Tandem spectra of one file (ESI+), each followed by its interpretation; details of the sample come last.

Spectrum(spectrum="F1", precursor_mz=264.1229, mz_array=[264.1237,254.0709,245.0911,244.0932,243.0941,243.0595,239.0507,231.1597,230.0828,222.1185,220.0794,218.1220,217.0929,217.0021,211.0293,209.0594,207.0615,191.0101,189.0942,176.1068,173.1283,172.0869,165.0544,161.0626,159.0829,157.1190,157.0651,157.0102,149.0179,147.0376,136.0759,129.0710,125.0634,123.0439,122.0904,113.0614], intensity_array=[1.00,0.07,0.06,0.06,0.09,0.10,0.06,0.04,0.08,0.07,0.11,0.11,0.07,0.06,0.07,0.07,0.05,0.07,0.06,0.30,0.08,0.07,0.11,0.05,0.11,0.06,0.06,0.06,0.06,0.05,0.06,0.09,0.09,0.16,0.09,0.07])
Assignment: Best ion formula, uncertain: C14H18NO4+. Retention time: 4.5 min.

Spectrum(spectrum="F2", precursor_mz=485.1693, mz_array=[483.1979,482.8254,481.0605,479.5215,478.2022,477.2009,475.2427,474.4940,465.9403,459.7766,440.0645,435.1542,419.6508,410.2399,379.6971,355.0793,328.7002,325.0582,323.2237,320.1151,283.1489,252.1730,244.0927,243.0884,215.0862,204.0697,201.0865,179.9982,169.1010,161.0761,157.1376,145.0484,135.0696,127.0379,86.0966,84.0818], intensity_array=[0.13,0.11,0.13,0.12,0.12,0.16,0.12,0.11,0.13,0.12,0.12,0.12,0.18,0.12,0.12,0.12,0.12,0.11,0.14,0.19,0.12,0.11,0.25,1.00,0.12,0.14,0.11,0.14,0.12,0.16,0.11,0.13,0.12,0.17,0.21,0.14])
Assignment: Best ion formula, uncertain: C24H21N8O4+. Another ion of the same compound would help confirm this. Retention time: 4.5 min.

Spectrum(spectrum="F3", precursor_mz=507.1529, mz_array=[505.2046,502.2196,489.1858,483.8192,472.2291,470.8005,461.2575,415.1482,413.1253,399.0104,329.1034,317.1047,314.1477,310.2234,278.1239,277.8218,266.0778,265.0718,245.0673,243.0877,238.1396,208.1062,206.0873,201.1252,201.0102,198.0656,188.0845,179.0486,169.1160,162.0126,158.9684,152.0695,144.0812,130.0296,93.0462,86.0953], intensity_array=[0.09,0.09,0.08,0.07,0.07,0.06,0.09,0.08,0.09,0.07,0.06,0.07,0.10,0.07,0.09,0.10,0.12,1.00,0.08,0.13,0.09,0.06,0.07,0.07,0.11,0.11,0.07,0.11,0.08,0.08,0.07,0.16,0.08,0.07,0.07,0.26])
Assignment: Likely lumichrome, Cc1cc2nc3[nH]c(=O)[nH]c(=O)c3nc2cc1C (C12H10N4O2, [2M+Na]+). Class: Pteridines and derivatives. Another ion of the same compound would help confirm this. Estimated probability 0.75. Retention time: 4.5 min.
Fragment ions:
- m/z 93.0462 C5H5N2+
- m/z 144.0812 C10H10N+
- m/z 179.0486 C13H7O+

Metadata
Organism: Mus musculus
Instrument: Bruker impact HD (Q-TOF)
Preparation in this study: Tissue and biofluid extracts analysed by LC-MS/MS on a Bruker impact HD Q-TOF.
Treatment: poly(I:C) (maternal immune stimulation)
Material: maternal liver
Time: embryonic day 17.5
Project: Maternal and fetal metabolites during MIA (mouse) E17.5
Keywords: Microbiome, pregnancy, fetomaternal
